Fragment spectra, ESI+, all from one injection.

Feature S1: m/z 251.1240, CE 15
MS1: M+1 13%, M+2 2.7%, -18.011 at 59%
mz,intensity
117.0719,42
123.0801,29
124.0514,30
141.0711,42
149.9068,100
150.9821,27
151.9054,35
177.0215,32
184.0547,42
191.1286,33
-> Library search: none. No formula scored well. RT 4.3 min.

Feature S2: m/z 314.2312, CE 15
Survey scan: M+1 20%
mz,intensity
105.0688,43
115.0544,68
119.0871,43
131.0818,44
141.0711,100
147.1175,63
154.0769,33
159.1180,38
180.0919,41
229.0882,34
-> Best ion formula, uncertain: C17H32NO4+. This scan alone may not settle the call. RT 6.9 min.

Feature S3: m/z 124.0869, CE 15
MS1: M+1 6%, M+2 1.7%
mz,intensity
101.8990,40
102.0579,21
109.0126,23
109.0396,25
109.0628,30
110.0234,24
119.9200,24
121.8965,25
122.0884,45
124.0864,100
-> Best ion formula, uncertain: C6H10N3+. This scan alone may not settle the call. Much of the strong signal is not assigned to this ion. RT 10.5 min.

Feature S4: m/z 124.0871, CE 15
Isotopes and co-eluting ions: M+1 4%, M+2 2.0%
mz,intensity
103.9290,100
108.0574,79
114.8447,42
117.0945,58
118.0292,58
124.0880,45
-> Best ion formula, uncertain: C6H10N3+. Much of the strong signal is not assigned to this ion. RT 11.6 min.

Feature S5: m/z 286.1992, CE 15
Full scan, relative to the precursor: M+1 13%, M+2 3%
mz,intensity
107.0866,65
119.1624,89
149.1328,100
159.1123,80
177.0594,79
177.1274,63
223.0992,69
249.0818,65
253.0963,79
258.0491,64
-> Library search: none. No formula scored well. Fragments with one fitting formula: 149.1328 C11H17+. RT 4.5 min.

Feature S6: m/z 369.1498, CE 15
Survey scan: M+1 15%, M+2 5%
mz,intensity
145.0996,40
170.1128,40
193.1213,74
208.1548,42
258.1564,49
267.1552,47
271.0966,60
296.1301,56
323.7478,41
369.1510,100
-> The ion is C16H26NaO8+. This scan alone may not settle the call. Much of the strong signal is not assigned to this ion. RT 4.6 min.

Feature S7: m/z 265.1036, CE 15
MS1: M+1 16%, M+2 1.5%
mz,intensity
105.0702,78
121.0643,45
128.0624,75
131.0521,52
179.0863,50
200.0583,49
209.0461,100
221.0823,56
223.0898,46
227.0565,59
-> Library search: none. No formula scored well. Fragments with one fitting formula: 105.0702 C8H9+. RT 4.2 min.

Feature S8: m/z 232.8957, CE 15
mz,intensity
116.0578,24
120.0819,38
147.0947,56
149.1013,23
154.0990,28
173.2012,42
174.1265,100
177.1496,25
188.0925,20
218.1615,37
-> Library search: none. No formula scored well. The spectrum may be mixed. RT 11.6 min.

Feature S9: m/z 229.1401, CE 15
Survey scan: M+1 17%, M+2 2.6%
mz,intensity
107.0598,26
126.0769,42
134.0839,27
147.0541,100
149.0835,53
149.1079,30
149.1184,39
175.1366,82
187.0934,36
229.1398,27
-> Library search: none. No formula scored well. Losses from the precursor: C3H6 to 187.0934. RT 10.5 min.

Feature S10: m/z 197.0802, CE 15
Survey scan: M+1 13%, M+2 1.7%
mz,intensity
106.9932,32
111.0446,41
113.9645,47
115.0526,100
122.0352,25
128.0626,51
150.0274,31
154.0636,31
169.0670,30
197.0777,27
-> Best ion formula, uncertain: C10H13O4+. Much of the strong signal is not assigned to this ion. RT 4.5 min.

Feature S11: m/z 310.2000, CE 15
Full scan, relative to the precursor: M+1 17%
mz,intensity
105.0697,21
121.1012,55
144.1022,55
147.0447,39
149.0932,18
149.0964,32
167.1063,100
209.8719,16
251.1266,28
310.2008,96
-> Best ion formula, uncertain: C17H28NO4+. (p = 0.59). RT 6.0 min.
Annotated peaks: 310.2008 = C17H28NO4+ precursor; 251.1266 = C14H19O4+ (C3H9N lost); 167.1063 = C10H15O2+ (C7H13NO2 lost); 149.0964 = C10H13O+ (C7H15NO3 lost); 147.0447 = C9H7O2+ (C8H21NO2 lost); 144.1022 = C7H14NO2+ (C10H14O2 lost); 121.1012 = C9H13+ (C8H15NO4 lost); 105.0697 = C8H9+

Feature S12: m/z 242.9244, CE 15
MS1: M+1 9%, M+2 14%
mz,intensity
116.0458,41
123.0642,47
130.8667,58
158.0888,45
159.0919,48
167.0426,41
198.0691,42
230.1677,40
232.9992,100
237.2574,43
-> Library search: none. No formula scored well. RT 12.0 min.

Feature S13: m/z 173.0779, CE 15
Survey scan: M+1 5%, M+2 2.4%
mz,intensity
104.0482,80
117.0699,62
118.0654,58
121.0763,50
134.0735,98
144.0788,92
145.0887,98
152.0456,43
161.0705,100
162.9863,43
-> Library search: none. No formula scored well. RT 9.8 min.

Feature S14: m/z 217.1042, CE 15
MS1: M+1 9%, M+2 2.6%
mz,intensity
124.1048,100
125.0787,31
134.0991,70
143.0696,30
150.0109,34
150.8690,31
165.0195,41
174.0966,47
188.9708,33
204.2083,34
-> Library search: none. No formula scored well. RT 12.5 min.

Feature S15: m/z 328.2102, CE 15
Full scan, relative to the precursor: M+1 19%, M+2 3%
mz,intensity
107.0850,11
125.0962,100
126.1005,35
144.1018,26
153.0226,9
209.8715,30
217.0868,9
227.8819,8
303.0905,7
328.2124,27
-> Best ion formula, uncertain: C17H30NO5+. The call may need more than this one scan. (p = 0.66). RT 5.4 min.
Annotated peaks: 328.2124 = C17H30NO5+ precursor; 144.1018 = C7H14NO2+ (C10H16O3 lost); 125.0962 = C8H13O+; 107.0850 = C8H11+

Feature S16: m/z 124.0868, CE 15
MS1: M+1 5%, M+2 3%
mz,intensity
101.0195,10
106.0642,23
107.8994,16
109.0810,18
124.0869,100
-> Best ion formula, uncertain: C6H10N3+. This scan alone may not settle the call. RT 12.4 min.

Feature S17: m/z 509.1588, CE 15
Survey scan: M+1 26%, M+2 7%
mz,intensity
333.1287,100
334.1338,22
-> Best ion formula, uncertain: C22H30NaO12+. (p = 0.85). RT 4.4 min.
Annotated peaks: 333.1287 = C16H22NaO6+ (C6H8O6 lost)

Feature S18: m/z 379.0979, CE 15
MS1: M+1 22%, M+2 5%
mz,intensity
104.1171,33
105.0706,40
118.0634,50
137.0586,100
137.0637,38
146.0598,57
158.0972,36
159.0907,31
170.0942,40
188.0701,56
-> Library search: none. No formula scored well. Fragments with one fitting formula: 158.0972 C11H12N+, 105.0706 C8H9+, 104.1171 C4H14N3+. RT 4.7 min.

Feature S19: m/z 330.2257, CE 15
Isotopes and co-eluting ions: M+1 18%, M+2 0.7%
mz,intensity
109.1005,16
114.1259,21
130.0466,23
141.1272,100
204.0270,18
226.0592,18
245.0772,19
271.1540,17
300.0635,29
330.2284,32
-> The ion is C17H32NO5+. This scan alone may not settle the call. Much of the strong signal is not assigned to this ion. RT 4.4 min.

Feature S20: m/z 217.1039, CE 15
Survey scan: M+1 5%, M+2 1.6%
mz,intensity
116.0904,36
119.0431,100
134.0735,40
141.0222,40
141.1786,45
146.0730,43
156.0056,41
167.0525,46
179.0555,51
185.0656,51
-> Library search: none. No formula scored well. RT 12.2 min.

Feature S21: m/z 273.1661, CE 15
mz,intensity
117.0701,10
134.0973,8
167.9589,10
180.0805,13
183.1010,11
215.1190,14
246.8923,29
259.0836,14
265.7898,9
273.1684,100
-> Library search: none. No formula scored well. Fragments with one fitting formula: 117.0701 C9H9+. The spectrum may be mixed. RT 11.5 min.

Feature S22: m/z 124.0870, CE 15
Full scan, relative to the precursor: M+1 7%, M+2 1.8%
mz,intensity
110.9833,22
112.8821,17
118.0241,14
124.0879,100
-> Best ion formula, uncertain: C6H10N3+. RT 11.1 min.

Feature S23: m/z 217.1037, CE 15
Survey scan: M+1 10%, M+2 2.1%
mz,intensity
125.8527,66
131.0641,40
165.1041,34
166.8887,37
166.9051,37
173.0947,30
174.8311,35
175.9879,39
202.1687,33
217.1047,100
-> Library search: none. No formula scored well. RT 12.7 min.

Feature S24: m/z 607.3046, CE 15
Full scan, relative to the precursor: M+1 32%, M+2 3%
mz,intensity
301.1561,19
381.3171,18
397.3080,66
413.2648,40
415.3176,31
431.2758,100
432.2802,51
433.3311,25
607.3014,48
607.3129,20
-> Best ion formula, uncertain: C30H48NaO11+. This ion alone may not settle the call. (p = 0.56). RT 6.9 min.
Annotated peaks: 607.3129 = C30H48NaO11+ precursor; 431.2758 = C24H40NaO5+ (C6H8O6 lost); 413.2648 = C24H38NaO4+ (C6H10O7 lost); 381.3171 = C27H41O+

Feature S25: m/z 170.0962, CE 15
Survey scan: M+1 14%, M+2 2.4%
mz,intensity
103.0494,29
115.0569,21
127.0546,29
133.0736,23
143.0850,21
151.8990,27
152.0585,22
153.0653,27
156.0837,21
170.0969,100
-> Best ion formula, uncertain: C12H12N+. Much of the strong signal is not assigned to this ion. RT 9.6 min.

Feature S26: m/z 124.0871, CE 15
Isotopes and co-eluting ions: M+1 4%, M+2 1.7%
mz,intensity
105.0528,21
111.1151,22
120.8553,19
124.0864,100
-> Best ion formula, uncertain: C6H10N3+. This scan alone may not settle the call. RT 11.3 min.

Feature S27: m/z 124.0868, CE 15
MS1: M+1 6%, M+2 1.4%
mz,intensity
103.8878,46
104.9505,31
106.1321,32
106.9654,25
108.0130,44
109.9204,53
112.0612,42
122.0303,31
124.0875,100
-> The ion is C6H10N3+. This scan alone may not settle the call. Much of the strong signal is not assigned to this ion. RT 12.7 min.

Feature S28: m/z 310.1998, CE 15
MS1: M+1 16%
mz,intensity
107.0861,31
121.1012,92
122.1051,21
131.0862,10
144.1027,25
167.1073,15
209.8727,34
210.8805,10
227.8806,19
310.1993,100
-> Best ion formula, uncertain: C17H28NO4+. (p = 0.59). RT 5.7 min.
Annotated peaks: 310.1993 = C17H28NO4+ precursor; 167.1073 = C10H15O2+ (C7H13NO2 lost); 144.1027 = C7H14NO2+ (C10H14O2 lost); 131.0862 = C10H11+ (C7H17NO4 lost); 121.1012 = C9H13+ (C8H15NO4 lost); 107.0861 = C8H11+

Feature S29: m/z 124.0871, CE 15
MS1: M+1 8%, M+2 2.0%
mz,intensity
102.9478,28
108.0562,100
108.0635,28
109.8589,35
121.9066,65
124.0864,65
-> Best ion formula, uncertain: C6H10N3+. RT 11.9 min.

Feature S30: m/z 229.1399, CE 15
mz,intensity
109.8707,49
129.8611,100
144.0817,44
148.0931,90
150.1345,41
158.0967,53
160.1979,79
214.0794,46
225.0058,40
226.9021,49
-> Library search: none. No formula scored well. RT 12.3 min.

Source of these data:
Instrument: Waters SYNAPT G2-S
